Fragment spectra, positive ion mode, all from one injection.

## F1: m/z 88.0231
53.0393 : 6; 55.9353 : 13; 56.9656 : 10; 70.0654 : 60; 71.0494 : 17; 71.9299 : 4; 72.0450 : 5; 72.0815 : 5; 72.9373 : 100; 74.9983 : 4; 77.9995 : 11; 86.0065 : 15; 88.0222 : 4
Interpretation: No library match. Formula: undetermined. RT 267 s.

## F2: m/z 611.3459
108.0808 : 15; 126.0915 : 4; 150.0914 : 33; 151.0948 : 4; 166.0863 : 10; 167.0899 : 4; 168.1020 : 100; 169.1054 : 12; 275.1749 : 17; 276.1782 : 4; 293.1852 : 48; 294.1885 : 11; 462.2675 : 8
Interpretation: Likely formula C33H46N4O7 ([M+H]+, ion C33H47N4O7+). Confidence 0.83. RT 240 s.
Peak assignments: 108.0808 = C7H10N+; 126.0915 = C7H12NO+; 150.0914 = C9H12NO+; 166.0863 = C9H12NO2+; 168.1020 = C9H14NO2+; 275.1749 = C16H23N2O2+; 293.1852 = C16H25N2O3+

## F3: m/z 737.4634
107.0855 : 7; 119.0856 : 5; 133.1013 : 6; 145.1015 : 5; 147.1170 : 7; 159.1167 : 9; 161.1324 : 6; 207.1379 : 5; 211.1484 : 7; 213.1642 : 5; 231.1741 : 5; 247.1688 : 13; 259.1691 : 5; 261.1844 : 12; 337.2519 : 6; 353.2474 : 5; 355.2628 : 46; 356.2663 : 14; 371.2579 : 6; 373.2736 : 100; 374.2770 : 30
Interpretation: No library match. Formula: undetermined. Low-mass fragments fit 161.1324 C12H17+, 159.1167 C12H15+, 147.1170 C11H15+, 133.1013 C10H13+, 119.0856 C9H11+, 107.0855 C8H11+. RT 235 s.

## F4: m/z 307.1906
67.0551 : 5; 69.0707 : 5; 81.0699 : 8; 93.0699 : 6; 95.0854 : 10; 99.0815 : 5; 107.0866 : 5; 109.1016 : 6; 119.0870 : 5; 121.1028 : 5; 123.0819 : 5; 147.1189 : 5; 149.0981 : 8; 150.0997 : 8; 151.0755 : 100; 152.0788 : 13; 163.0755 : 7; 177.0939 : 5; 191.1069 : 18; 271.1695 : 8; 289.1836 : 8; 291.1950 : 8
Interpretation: Tentatively 5'-Carboxy-gamma-chromanol, Cc1c(O)cc2c(c1C)OC(C)(CCCC(C)C(=O)O)CC2 (C18H26O4, [M+H]+). Confidence 0.61. RT 282 s.
Peak assignments: 67.0551 = C5H7+; 69.0707 = C5H9+; 81.0699 = C6H9+; 93.0699 = C7H9+; 95.0854 = C7H11+; 99.0815 = C6H11O+; 107.0866 = C8H11+; 109.1016 = C8H13+; 151.0755 = C9H11O2+; 163.0755 = C10H11O2+; 191.1069 = C12H15O2+; 271.1695 = C18H23O2+ loss of 2 H2O
Structure candidates for C18H26O4 [M+H]+, most likely first: 61% 5'-Carboxy-gamma-chromanol, Cc1c(O)cc2c(c1C)OC(C)(CCCC(C)C(=O)O)CC2; 39% something else

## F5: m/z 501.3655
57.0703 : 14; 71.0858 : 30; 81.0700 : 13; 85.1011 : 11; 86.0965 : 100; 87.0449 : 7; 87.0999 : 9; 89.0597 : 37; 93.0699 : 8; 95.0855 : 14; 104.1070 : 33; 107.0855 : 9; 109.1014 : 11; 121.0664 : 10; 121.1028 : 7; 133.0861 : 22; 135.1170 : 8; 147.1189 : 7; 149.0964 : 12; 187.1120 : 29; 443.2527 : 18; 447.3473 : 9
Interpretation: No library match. Formula: undetermined. Low-mass fragments fit 135.1170 C10H15+, 109.1014 C8H13+, 107.0855 C8H11+, 104.1070 C5H14NO+, 95.0855 C7H11+, 93.0699 C7H9+, 89.0597 C4H9O2+, 87.0449 C4H7O2+, 86.0965 C5H12N+, 85.1011 C6H13+, 81.0700 C6H9+, 71.0858 C5H11+, 57.0703 C4H9+. Possible markers: 104.1070 (choline), 89.0597 (polyethylene glycol unit), 86.0965 (leucine or isoleucine immonium). RT 318 s.

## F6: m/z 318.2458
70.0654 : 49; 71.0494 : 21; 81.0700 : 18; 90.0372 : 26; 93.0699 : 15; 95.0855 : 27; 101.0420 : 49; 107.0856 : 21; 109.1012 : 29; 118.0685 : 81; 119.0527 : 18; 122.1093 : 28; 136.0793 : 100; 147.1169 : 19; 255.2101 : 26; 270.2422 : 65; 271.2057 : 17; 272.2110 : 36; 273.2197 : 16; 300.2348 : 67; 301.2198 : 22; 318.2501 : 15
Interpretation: Likely formula C17H35NO2S ([M+H]+, ion C17H36NO2S+). Confidence 0.78. RT 316 s.
Peak assignments: 70.0654 = C4H8N+; 71.0494 = C4H7O+; 81.0700 = C6H9+; 90.0372 = C3H8NS+; 93.0699 = C7H9+; 95.0855 = C7H11+; 101.0420 = C5H9S+; 107.0856 = C8H11+; 109.1012 = C8H13+; 118.0685 = C5H12NS+; 119.0527 = C5H11OS+; 136.0793 = C5H14NOS+; 147.1169 = C11H15+; 270.2422 = C16H32NO2+ loss of CH4S; 300.2348 = C17H34NOS+ loss of H2O; 301.2198 = C17H33O2S+ loss of NH3; 318.2501 = C17H36NO2S+ (precursor)
Structure candidates for C17H35NO2S [M+H]+, most likely first: 23% N-(1-hydroxy-4-methylsulfanylbutan-2-yl)dodecanamide, CCCCCCCCCCCC(=O)NC(CO)CCSC; 77% something else

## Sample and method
Organism: Mus musculus
Instrument: Q-Exactive
Study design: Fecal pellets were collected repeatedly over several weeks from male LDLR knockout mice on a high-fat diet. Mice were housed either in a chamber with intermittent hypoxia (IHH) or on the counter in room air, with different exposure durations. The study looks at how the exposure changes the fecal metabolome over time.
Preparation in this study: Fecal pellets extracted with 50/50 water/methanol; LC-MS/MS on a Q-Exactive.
Medium: high-fat diet
Latitude and longitude as deposited: 32.84 N, 117.26 W
Cage: 6
Extract: 50/50 water/methanol
Dose: 6 weeks
Material: feces
Setting: In chamber
Time: collection 2
Genotype: LDLR knockout
Treatment: intermittent hypoxia (IHH)
Study: Mouse Fecal Metabolites
Tags: Mouse, Fecal, Feces
